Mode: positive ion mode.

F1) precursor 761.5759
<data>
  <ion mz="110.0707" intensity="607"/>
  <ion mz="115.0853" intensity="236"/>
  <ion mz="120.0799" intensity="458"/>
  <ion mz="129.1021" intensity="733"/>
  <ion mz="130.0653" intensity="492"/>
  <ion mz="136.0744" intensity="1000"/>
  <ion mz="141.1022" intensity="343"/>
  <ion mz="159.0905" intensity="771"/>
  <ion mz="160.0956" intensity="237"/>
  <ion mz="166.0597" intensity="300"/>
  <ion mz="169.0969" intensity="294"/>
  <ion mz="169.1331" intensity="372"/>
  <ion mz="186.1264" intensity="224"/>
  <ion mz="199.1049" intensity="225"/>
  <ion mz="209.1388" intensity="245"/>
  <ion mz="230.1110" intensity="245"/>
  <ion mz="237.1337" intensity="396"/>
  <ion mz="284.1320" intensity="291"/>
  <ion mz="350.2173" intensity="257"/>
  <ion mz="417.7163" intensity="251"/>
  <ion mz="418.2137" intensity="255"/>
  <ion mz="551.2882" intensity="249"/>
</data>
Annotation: Low-mass fragments fit 130.0653 C9H8N+, 115.0853 C5H11N2O+. Often a marker: 130.0653 (indole methylene); isomers are possible. Retention 6.1 min.

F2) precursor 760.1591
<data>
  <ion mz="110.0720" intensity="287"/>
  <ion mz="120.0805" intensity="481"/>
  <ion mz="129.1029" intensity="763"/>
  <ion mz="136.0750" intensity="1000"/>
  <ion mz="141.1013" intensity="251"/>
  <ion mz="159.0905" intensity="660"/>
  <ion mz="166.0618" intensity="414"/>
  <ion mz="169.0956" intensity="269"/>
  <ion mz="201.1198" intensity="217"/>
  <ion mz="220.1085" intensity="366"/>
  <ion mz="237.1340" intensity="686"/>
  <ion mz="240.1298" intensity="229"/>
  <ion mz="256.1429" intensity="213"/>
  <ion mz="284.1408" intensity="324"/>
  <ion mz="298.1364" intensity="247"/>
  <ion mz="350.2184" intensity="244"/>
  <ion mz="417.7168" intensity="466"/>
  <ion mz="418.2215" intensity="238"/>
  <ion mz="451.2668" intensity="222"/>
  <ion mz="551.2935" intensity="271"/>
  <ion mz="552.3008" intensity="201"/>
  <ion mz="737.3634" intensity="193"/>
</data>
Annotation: No annotation. Retention 6.1 min.

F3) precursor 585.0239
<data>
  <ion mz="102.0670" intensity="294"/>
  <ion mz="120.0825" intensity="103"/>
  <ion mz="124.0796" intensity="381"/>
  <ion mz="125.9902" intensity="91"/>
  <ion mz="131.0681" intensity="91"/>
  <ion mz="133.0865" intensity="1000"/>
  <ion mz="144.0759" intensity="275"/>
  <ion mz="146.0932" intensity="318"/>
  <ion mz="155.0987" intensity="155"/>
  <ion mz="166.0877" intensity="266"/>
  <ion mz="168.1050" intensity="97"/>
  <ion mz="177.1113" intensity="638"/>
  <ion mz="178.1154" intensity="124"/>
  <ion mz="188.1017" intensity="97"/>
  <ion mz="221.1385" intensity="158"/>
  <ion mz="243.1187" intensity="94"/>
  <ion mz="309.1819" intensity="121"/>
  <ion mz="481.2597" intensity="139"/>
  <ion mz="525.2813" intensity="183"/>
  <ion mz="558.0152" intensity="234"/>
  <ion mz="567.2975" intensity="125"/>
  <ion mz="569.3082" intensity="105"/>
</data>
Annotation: Neutral losses: HCN to 558.0152. Low-mass fragments fit 144.0759 C5H10N3O2+. Retention 5.5 min.

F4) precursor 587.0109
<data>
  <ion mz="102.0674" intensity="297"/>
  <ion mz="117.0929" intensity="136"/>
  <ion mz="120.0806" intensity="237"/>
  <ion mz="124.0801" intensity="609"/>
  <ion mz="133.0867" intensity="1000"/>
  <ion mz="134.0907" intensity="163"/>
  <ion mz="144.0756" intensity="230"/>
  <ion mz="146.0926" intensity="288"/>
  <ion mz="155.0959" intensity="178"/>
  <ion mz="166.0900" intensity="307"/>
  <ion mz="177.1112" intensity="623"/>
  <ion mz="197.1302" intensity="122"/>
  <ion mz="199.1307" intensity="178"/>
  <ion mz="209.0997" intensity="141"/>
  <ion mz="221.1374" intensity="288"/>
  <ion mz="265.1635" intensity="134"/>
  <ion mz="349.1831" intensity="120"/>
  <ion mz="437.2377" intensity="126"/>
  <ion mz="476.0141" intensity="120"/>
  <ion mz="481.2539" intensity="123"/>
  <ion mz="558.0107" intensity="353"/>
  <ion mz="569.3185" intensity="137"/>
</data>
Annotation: Low-mass fragments fit 144.0756 C5H10N3O2+. Retention 5.5 min.

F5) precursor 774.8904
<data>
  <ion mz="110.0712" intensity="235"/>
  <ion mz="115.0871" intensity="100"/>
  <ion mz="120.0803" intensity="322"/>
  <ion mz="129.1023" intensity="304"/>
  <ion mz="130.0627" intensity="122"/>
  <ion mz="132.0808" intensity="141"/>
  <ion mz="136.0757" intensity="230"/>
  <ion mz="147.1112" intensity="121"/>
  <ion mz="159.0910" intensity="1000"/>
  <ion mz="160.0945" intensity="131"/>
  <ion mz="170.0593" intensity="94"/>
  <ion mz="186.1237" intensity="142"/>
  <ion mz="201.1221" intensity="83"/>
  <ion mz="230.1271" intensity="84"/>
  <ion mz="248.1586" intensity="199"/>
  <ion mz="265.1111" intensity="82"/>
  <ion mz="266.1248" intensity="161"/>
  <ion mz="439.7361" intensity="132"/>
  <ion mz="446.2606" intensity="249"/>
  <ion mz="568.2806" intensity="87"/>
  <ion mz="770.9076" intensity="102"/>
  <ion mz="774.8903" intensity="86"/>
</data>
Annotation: Low-mass fragments fit 132.0808 C9H10N+, 115.0871 C5H11N2O+. Retention 5.5 min.

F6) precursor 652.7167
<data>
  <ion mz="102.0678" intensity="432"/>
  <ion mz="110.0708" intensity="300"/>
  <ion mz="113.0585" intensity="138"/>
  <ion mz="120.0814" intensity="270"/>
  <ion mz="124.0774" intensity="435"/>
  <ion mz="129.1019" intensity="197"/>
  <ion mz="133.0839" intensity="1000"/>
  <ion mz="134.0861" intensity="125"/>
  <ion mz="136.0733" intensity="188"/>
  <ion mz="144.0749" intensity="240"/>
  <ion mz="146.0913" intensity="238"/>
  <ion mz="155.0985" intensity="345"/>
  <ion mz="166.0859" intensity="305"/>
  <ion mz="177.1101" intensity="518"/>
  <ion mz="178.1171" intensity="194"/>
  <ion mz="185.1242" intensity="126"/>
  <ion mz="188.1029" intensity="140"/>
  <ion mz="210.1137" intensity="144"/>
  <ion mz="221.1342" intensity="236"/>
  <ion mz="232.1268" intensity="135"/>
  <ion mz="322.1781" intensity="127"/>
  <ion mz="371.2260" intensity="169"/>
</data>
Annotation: Low-mass fragments fit 146.0913 C5H12N3O2+. Retention 5.7 min.

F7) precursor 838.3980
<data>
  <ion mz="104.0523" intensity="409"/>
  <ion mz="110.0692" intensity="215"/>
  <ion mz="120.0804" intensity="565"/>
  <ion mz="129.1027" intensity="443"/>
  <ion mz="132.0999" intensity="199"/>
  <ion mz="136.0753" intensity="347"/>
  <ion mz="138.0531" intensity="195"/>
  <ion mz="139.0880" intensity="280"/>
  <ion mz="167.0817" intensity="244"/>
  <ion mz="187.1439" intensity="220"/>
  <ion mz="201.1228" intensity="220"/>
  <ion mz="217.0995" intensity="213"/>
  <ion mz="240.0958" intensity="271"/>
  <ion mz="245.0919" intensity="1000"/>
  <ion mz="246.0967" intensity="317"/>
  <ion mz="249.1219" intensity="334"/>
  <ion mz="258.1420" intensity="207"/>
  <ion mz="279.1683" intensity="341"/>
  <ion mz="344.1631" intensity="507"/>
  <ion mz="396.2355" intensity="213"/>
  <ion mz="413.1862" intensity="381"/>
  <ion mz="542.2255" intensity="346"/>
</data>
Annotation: No confident match or formula. Retention 5.9 min.

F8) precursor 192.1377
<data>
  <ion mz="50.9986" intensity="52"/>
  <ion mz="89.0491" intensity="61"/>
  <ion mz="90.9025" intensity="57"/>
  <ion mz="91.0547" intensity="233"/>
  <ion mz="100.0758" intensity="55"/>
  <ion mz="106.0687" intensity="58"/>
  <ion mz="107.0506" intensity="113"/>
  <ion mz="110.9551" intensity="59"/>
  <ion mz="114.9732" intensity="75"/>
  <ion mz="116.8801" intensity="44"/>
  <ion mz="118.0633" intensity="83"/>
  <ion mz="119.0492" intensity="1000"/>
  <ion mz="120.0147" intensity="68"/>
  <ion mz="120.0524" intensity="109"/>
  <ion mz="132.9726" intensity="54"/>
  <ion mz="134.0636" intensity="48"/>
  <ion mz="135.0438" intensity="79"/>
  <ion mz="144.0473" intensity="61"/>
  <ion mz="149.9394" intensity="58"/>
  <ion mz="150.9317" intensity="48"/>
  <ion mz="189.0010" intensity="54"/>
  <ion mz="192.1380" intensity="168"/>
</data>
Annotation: Composition C12H18NO+; not identified further. This scan alone may not settle the call. Estimated probability 0.98. Retention 6.0 min.
Annotated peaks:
192.1380 C12H18NO+ precursor
119.0492 C8H7O+ (loss of C4H11N)
100.0758 C5H10NO+ (loss of C7H8)
91.0547 C7H7+ (loss of C5H11NO)

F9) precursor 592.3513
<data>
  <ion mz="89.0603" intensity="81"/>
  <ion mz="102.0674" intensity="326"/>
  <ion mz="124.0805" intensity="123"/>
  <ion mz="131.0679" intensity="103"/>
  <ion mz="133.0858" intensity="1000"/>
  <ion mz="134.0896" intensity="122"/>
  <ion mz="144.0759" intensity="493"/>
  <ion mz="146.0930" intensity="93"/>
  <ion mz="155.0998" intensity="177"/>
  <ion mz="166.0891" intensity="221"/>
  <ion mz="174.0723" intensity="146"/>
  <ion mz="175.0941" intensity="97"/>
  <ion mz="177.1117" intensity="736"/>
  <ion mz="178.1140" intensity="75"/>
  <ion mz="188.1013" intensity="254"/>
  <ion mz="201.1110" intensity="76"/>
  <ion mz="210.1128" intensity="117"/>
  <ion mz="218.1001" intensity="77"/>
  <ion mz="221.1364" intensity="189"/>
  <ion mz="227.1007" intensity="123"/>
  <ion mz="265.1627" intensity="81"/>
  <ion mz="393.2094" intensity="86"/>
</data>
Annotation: Low-mass fragments fit 89.0603 C4H9O2+. Retention 5.5 min.

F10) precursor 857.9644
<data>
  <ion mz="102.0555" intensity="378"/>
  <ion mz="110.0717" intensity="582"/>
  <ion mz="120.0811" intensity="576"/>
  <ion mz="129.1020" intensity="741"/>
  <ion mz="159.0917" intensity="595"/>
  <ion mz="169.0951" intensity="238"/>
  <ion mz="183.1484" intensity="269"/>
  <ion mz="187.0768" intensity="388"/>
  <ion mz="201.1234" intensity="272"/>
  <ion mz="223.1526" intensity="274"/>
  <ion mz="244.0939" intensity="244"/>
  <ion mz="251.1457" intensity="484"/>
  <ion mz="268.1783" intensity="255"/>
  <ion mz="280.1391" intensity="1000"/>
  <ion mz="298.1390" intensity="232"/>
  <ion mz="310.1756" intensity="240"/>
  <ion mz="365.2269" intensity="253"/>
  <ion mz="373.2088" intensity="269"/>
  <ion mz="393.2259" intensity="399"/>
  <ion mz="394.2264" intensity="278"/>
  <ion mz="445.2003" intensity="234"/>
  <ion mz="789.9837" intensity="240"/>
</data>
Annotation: Low-mass fragments fit 102.0555 C4H8NO2+. Retention 6.1 min.

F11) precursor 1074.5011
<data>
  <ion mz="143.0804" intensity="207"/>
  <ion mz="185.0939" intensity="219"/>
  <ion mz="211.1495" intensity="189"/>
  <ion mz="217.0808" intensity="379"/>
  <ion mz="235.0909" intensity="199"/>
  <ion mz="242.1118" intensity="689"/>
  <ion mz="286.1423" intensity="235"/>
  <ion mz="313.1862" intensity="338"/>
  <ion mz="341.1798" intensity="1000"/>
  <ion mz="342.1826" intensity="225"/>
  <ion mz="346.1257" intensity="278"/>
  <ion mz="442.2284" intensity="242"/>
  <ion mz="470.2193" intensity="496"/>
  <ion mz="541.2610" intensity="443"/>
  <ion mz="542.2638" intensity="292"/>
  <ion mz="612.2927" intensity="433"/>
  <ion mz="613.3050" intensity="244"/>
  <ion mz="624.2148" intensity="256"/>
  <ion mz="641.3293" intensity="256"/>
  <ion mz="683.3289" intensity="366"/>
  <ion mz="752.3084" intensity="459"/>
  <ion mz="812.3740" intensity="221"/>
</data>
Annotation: Tentative composition C52H86KNNaO14S2+. This ion alone may not settle the call. Estimated probability 0.86. Retention 6.0 min.
Annotated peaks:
313.1862 C13H29O8+
235.0909 C12H20KS+

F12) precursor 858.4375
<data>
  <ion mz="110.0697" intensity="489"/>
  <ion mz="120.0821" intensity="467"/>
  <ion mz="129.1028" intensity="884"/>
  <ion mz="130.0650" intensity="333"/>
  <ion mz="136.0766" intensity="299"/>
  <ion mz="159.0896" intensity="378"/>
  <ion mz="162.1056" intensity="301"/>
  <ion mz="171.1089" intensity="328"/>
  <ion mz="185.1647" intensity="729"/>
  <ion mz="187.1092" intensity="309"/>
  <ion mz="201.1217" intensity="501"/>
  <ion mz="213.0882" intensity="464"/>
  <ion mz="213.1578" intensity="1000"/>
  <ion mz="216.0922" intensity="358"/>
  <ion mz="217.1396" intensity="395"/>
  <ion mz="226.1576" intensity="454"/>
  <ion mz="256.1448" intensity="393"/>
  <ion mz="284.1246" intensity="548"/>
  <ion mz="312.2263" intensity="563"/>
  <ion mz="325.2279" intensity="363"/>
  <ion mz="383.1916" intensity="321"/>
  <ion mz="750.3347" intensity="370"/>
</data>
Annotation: Low-mass fragments fit 136.0766 C8H10NO+, 130.0650 C9H8N+. Often a marker: 136.0766 (tyrosine immonium), 130.0650 (indole methylene); isomers are possible. Retention 5.9 min.

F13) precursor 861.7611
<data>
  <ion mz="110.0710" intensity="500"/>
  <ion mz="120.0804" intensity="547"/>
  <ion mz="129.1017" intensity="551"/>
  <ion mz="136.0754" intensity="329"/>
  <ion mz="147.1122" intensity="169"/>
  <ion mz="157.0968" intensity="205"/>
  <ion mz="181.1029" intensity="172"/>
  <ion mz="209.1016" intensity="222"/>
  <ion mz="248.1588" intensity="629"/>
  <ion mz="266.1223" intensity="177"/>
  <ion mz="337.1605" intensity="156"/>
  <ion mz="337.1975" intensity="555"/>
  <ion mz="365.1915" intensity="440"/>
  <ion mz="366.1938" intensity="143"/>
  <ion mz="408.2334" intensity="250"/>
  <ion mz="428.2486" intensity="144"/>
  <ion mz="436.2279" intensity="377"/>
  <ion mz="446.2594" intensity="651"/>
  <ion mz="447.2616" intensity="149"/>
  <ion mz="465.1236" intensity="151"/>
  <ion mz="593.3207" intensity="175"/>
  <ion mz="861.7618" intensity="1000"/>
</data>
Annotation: Low-mass fragments fit 147.1122 C6H15N2O2+. Retention 5.5 min.

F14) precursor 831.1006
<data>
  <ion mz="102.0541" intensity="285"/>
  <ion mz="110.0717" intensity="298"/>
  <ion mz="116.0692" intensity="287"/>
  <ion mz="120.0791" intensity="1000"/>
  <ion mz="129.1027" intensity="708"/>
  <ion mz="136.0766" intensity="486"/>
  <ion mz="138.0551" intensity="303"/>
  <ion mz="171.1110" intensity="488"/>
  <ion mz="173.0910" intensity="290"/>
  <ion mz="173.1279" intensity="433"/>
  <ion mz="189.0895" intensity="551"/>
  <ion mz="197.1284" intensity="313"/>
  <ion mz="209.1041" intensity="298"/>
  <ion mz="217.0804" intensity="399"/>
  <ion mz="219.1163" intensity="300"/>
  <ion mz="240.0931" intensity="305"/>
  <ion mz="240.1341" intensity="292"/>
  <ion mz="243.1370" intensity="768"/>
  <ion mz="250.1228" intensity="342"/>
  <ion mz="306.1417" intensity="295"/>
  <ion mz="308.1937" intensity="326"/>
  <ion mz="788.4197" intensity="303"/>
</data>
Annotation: Low-mass fragments fit 136.0766 C8H10NO+, 116.0692 C5H10NO2+, 102.0541 C4H8NO2+. Often a marker: 136.0766 (tyrosine immonium); isomers are possible. Retention 5.9 min.

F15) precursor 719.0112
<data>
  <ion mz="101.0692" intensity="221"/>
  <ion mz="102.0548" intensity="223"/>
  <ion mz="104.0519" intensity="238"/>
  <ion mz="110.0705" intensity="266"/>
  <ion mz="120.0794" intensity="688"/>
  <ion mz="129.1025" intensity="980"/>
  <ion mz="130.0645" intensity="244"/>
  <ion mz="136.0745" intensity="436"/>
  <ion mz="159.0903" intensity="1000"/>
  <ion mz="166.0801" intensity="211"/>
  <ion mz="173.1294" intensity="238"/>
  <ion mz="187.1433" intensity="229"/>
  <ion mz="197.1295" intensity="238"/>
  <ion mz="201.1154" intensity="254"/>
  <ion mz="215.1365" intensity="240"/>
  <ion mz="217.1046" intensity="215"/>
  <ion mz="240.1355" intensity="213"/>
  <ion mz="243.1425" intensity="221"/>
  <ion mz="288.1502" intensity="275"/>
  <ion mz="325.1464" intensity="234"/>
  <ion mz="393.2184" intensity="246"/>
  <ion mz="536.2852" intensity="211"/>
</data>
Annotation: Low-mass fragments fit 102.0548 C4H8NO2+. Retention 6.1 min.

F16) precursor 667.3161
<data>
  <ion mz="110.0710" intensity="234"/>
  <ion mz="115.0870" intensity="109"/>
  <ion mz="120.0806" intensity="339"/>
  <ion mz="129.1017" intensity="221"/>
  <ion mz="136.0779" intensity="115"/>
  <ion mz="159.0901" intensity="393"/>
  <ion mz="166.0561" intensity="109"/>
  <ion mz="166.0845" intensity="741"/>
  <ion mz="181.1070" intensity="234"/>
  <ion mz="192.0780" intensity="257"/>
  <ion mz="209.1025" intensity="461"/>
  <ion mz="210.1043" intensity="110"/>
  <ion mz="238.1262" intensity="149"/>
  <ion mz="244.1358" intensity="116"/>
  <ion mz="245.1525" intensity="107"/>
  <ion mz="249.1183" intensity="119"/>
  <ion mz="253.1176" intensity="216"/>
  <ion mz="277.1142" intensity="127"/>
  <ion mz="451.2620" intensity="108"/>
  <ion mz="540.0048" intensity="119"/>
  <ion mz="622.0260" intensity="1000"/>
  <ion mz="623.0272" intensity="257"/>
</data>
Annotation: Low-mass fragments fit 115.0870 C5H11N2O+. Retention 6.0 min.

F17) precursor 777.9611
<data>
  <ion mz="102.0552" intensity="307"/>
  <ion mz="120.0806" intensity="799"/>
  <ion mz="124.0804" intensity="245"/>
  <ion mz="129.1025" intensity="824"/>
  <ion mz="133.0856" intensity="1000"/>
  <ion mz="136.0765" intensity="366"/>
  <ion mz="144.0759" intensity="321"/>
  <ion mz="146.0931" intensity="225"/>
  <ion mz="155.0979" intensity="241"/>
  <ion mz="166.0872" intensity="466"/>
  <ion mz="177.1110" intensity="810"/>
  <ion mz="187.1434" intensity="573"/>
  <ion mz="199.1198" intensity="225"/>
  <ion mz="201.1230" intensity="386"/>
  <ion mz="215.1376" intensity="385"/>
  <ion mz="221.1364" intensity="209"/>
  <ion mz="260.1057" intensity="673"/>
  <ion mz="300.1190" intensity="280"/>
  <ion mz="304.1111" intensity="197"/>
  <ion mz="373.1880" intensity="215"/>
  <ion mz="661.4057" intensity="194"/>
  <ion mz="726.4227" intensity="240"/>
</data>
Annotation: Low-mass fragments fit 144.0759 C5H10N3O2+, 136.0765 C8H10NO+, 102.0552 C4H8NO2+. Often a marker: 136.0765 (tyrosine immonium); isomers are possible. Retention 5.4 min.

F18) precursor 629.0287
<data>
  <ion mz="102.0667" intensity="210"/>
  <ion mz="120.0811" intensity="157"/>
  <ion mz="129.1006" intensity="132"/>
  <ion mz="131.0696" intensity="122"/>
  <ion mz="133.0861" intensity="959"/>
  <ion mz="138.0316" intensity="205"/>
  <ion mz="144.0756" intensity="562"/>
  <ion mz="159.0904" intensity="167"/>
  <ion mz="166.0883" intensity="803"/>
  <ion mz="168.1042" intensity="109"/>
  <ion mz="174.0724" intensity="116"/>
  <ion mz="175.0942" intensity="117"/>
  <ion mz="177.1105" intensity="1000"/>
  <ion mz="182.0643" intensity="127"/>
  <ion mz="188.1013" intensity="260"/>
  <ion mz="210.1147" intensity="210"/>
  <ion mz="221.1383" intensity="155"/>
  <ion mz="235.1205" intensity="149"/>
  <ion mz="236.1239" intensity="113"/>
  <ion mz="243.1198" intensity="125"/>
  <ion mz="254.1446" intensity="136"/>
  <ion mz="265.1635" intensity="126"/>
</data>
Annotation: Low-mass fragments fit 144.0756 C5H10N3O2+. Retention 5.6 min.

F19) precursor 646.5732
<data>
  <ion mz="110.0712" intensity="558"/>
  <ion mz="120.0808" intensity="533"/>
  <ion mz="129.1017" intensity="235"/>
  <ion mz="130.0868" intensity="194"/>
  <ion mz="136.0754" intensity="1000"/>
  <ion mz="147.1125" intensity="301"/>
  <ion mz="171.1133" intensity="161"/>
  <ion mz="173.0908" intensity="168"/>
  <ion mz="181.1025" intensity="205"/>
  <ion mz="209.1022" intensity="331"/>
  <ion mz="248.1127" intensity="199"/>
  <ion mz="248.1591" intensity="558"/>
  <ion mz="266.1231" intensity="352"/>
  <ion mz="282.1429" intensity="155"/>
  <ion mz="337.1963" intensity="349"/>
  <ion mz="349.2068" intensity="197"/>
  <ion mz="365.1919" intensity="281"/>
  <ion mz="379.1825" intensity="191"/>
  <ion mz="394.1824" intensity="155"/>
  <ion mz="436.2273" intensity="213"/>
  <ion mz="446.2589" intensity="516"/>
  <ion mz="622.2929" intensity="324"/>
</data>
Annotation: Not annotated. Retention 5.5 min.

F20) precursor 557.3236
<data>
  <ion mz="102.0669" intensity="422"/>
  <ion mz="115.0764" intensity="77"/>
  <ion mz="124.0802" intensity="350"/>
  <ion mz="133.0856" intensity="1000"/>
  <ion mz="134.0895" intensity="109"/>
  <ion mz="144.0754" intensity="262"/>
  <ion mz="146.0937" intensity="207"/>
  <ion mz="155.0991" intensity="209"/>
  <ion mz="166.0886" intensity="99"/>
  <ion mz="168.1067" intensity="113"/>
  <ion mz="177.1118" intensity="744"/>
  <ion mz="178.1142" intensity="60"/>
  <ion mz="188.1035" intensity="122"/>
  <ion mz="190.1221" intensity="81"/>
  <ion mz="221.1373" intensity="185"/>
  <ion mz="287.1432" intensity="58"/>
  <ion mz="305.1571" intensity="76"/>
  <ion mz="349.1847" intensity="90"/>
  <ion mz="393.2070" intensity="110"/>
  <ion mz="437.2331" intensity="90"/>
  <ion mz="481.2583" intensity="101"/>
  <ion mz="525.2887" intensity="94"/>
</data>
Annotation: Low-mass fragments fit 144.0754 C5H10N3O2+, 115.0764 C6H11O2+. Retention 5.5 min.

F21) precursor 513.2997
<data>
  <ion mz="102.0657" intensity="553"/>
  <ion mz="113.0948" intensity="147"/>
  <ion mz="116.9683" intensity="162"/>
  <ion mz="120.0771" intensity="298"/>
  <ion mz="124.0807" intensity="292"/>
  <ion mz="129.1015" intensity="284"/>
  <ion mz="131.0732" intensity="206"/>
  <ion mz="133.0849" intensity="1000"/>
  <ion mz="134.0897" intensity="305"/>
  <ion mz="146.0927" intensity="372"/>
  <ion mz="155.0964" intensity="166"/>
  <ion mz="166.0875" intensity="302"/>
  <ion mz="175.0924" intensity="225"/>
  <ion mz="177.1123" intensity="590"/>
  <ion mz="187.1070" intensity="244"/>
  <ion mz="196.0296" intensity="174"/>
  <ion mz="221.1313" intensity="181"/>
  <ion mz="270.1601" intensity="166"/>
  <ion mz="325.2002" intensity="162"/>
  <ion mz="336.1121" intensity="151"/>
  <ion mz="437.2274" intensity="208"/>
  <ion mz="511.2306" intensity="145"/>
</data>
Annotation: Unassigned. Retention 5.4 min.

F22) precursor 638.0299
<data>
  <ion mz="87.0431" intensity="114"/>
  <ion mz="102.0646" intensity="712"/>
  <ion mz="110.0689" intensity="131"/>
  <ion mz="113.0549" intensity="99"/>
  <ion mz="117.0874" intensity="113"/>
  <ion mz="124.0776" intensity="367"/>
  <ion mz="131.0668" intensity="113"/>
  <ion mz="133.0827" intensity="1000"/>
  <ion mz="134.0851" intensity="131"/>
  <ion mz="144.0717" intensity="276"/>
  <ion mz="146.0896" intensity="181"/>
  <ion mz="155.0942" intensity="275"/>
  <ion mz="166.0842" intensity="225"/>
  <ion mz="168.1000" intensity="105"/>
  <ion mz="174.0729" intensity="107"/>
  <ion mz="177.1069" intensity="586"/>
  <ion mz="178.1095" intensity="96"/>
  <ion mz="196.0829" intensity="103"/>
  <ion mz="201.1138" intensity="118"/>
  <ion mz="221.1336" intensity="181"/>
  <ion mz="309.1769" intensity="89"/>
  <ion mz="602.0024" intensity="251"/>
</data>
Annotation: Low-mass fragments fit 87.0431 C4H7O2+. Retention 5.6 min.

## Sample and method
Species: Homo sapiens
MS platform: maXis
Study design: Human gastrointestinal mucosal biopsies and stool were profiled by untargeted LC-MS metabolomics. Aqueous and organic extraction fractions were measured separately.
Method: aqueous extract, maXis
Material: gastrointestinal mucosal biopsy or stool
Study: Human dataset
